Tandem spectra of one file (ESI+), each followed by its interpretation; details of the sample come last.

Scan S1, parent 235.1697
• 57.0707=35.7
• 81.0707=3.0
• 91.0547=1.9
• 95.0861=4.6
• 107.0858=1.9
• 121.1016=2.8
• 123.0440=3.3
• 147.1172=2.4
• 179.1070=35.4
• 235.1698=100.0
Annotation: [M+H]+ of C15H22O2; best candidate, uncertain: 3,5-Ditert-butyl-4-hydroxybenzaldehyde, CC(C)(C)c1cc(C=O)cc(C(C)(C)C)c1O. (p = 0.58). Observed at 701 s.
Fragment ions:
  m/z 235.1698 C15H23O2+ precursor
  m/z 179.1070 C11H15O2+
  m/z 147.1172 C11H15+
  m/z 123.0440 C7H7O2+
  m/z 121.1016 C9H13+
  m/z 107.0858 C8H11+
  m/z 95.0861 C7H11+
  m/z 91.0547 C7H7+
  m/z 81.0707 C6H9+
  m/z 57.0707 C4H9+
Structure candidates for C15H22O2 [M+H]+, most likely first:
  58% 3,5-Ditert-butyl-4-hydroxybenzaldehyde, CC(C)(C)c1cc(C=O)cc(C(C)(C)C)c1O
  6% 3,5-Di-tert-butylsalicylaldehyde, CC(C)(C)c1cc(C=O)c(O)c(C(C)(C)C)c1
  36% other

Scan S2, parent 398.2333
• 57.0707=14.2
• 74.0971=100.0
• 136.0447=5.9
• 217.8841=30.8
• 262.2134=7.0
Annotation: Best ion formula, uncertain: C24H32NO4+. (p = 0.78). Observed at 701 s.
Fragment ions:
  m/z 74.0971 C4H12N+
  m/z 57.0707 C4H9+
Structure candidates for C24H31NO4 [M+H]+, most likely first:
  12% CCCCC1OC(=O)c2cc(OCc3ccc(CN(CC)CC)c(O)c3)ccc21
  4% CCCCC1OC(=O)c2cc(OCc3cccc(CN(CC)CC)c3O)ccc21
  84% other

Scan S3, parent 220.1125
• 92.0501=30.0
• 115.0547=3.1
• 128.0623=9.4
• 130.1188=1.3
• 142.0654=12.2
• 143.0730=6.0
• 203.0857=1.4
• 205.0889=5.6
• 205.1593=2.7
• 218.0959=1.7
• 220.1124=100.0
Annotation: [M+H]+ of C16H13N; best candidate, uncertain: N-Phenyl-1-naphthylamine, c1ccc(Nc2cccc3ccccc23)cc1. Class: Naphthalenes. (p = 0.53). Observed at 705 s.
Fragment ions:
  m/z 220.1124 C16H14N+ precursor
  m/z 205.0889 C15H11N+•
  m/z 203.0857 C16H11+
  m/z 143.0730 C10H9N+•
  m/z 142.0654 C10H8N+
  m/z 128.0623 C10H8+•
  m/z 115.0547 C9H7+
  m/z 92.0501 C6H6N+
Structure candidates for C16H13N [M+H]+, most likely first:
  53% N-Phenyl-1-naphthylamine, c1ccc(Nc2cccc3ccccc23)cc1
  22% N-phenyl-3H-naphthalen-2-imine, C1=c2ccccc2=CC(=Nc2ccccc2)C1
  25% other

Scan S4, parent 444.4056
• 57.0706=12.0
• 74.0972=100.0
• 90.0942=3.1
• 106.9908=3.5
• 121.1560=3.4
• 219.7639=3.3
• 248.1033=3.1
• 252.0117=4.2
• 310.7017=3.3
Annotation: Best ion formula, uncertain: C26H54NO4+. (p = 0.87). Observed at 707 s.
Fragment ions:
  m/z 74.0972 C4H12N+
  m/z 57.0706 C4H9+

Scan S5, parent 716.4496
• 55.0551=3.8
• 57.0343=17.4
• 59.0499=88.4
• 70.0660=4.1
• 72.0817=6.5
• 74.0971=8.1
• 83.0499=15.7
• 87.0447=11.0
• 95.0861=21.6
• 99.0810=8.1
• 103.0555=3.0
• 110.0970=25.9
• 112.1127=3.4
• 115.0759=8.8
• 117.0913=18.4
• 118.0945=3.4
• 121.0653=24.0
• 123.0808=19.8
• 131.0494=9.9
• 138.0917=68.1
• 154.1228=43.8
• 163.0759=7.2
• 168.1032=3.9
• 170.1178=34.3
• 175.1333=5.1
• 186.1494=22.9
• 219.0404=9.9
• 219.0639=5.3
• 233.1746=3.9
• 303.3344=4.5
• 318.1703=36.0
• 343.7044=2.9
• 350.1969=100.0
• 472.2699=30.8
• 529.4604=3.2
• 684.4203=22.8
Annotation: By mass alone: 170.1178 C9H16NO2+, 138.0917 C8H12NO+, 131.0494 C9H7O+, 123.0808 C8H11O+, 121.0653 C8H9O+, 117.0913 C6H13O2+, 115.0759 C6H11O2+, 110.0970 C7H12N+, 99.0810 C6H11O+, 95.0861 C7H11+, 87.0447 C4H7O2+, 83.0499 C5H7O+, 74.0971 C4H12N+. No formula scored well. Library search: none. Observed at 710 s.

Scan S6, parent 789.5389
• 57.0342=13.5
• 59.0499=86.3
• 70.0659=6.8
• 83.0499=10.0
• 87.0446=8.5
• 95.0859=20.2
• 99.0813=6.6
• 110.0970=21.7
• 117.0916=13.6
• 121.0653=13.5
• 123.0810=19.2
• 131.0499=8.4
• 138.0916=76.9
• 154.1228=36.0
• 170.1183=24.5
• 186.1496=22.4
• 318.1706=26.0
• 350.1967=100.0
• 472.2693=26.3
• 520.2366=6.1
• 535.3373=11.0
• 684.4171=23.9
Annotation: By mass alone: 170.1183 C9H16NO2+, 138.0916 C8H12NO+, 123.0810 C8H11O+, 121.0653 C8H9O+, 117.0916 C6H13O2+, 110.0970 C7H12N+, 99.0813 C6H11O+, 95.0859 C7H11+, 87.0446 C4H7O2+, 83.0499 C5H7O+, 70.0659 C4H8N+. No formula scored well. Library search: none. Observed at 712 s.

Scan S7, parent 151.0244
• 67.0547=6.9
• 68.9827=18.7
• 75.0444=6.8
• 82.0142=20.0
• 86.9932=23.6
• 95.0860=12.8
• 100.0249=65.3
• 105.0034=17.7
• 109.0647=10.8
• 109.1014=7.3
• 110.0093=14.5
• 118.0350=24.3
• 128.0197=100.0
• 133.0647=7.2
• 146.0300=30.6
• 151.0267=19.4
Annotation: By mass alone: 75.0444 C3H7O2+. No formula scored well. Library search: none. Observed at 713 s.

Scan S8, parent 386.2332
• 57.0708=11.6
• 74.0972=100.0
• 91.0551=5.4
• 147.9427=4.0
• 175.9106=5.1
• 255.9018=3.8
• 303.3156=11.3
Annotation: By mass alone: 74.0972 C4H12N+. Ranked ion formulas (unconfirmed): C23H32NO4+ (score 0.45, explains 40%). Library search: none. Observed at 714 s.

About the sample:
Mass spectrometer: Q Exactive HF
Run type: standard
Study: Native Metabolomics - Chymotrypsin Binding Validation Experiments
